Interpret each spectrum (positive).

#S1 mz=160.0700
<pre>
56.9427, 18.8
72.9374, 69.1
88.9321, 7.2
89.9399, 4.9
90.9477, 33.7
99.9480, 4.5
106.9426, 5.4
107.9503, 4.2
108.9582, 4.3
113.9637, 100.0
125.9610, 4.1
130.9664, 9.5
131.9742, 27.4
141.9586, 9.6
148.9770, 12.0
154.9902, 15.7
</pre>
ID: Reads as inorganic or metal-containing ion. Observed at 41 s.

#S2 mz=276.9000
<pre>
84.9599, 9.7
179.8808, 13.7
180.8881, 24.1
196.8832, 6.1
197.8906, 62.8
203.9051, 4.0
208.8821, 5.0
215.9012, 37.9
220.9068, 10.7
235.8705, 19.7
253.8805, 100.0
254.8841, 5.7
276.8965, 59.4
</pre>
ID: Reads as inorganic or metal-containing ion. Observed at 65 s.

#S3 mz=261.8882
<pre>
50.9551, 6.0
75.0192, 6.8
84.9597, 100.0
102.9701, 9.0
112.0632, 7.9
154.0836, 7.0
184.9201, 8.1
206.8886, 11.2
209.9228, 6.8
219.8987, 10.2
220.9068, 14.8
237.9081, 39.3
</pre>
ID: Reads as inorganic or metal-containing ion. Observed at 78 s.

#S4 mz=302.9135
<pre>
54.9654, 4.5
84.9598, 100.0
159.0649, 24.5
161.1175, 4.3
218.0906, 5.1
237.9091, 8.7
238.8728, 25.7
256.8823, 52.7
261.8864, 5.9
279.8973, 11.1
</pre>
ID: Reads as inorganic or metal-containing ion. Observed at 143 s.

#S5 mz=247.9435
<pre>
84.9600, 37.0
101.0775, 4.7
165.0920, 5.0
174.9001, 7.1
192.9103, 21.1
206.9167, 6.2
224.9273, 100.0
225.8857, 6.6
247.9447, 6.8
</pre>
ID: Reads as inorganic or metal-containing ion. Observed at 149 s.

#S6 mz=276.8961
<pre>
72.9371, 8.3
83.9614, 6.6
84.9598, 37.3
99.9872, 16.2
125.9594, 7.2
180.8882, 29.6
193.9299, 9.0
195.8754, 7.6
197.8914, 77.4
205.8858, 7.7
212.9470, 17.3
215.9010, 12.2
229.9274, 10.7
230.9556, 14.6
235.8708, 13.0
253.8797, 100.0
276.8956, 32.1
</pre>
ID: Reads as inorganic or metal-containing ion. Observed at 161 s.

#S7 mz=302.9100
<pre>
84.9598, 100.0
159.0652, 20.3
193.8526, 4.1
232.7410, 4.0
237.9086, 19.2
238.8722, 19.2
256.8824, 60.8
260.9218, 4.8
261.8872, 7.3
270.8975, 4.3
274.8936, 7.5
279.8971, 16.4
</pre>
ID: Reads as inorganic or metal-containing ion. Observed at 210 s.

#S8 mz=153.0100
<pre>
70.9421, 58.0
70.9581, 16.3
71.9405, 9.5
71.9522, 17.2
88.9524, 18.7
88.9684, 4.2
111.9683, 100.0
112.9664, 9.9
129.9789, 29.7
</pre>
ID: Reads as inorganic or metal-containing ion. Observed at 219 s.

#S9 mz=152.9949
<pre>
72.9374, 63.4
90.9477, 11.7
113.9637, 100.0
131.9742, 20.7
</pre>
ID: Reads as inorganic or metal-containing ion. Observed at 238 s.

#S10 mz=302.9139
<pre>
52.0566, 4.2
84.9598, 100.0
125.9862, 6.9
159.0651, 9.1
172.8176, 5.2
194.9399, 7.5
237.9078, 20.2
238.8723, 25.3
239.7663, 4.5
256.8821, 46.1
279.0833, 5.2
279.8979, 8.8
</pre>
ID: Reads as inorganic or metal-containing ion. Observed at 247 s.

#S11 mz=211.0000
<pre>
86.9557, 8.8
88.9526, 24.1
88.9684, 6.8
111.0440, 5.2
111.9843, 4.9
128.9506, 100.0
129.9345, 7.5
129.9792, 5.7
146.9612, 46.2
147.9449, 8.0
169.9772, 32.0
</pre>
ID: Reads as inorganic or metal-containing ion. Observed at 270 s.

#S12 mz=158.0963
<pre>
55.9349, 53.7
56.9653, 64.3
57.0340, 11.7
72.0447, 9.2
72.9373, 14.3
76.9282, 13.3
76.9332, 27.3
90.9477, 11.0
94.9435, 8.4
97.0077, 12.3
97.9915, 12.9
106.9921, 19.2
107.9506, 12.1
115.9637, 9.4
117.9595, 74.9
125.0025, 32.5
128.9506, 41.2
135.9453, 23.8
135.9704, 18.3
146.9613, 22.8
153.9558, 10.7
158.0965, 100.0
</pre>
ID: No confident match or formula. Observed at 271 s.

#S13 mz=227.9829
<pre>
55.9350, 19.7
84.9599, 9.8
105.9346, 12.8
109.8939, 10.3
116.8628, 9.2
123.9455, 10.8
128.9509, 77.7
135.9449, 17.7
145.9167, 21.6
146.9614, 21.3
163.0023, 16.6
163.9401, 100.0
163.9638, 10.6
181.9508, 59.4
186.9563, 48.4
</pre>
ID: Reads as inorganic or metal-containing ion. Observed at 292 s.

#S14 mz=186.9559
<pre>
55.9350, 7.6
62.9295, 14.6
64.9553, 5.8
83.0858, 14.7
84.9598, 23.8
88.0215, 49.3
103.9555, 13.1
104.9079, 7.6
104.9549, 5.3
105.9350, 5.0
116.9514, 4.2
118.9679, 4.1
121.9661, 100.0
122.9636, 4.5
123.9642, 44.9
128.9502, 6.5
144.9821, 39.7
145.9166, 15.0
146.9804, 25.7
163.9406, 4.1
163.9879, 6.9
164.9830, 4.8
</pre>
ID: Reads as inorganic or metal-containing ion. Observed at 321 s.

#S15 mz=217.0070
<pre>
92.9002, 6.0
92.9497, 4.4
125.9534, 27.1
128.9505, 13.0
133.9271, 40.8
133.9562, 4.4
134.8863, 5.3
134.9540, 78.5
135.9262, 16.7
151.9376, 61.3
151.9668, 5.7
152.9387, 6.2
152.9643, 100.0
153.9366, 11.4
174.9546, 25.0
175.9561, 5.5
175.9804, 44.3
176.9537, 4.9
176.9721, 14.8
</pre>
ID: Reads as inorganic or metal-containing ion. Observed at 333 s.

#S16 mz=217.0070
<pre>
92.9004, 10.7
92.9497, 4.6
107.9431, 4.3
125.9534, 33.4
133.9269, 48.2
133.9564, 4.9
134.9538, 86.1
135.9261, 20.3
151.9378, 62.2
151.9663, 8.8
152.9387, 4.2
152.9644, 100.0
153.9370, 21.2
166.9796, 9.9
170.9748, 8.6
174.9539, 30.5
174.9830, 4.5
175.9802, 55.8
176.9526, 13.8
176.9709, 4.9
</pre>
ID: Reads as inorganic or metal-containing ion. Observed at 379 s.

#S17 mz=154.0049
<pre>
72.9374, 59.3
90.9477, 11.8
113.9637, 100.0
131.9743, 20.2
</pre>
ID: Reads as inorganic or metal-containing ion. Observed at 431 s.

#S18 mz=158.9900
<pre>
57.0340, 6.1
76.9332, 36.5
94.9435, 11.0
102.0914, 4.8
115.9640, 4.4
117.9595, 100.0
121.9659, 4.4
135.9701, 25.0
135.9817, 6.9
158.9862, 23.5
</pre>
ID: Reads as inorganic or metal-containing ion. Observed at 451 s.

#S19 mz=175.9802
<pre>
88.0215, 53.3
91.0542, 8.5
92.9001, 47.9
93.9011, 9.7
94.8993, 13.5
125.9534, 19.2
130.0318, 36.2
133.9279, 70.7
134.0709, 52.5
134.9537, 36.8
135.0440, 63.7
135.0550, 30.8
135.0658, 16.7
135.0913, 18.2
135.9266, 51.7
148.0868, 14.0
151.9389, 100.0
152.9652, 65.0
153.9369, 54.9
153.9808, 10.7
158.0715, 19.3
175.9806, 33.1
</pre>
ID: Reads as inorganic or metal-containing ion. Observed at 457 s.

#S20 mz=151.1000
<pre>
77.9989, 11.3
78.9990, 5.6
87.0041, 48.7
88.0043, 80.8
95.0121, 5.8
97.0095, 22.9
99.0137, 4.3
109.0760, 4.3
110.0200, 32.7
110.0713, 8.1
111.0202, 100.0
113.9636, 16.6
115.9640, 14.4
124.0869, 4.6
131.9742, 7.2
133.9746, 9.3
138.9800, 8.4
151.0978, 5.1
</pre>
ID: No confident match or formula. Observed at 512 s.

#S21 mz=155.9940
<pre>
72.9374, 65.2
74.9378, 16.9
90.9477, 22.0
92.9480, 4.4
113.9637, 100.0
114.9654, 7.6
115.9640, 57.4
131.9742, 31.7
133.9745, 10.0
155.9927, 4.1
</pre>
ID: Reads as inorganic or metal-containing ion. Observed at 539 s.

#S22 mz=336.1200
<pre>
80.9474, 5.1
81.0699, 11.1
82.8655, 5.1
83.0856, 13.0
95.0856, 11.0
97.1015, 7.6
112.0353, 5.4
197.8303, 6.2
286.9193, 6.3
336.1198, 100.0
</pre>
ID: Tentatively Coumarin 314, CCOC(=O)c1cc2cc3c4c(c2oc1=O)CCCN4CCC3 (C18H19NO4, [M+Na]+). Another ion of the same compound would help confirm this. Observed at 560 s.
Annotated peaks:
  336.1198 C18H19NNaO4+ (precursor)
  97.1015 C7H13+
  95.0856 C7H11+
  83.0856 C6H11+
  81.0699 C6H9+

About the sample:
Mass spectrometer: Q Exactive
Sample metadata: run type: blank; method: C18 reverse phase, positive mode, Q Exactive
Title: ONR Primary - plasma
